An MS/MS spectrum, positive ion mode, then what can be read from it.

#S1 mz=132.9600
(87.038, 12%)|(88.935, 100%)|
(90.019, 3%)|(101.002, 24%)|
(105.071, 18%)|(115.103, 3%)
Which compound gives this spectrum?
Likely inorganic or metal-containing ion. A better scan would help confirm this. (p = 0.78). Elutes at 540 s.

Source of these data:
Species: Homo sapiens
Instrument: LTQ Orbitrap Velos (Thermo Scientific)
Sample metadata: material: maternal plasma
Dataset: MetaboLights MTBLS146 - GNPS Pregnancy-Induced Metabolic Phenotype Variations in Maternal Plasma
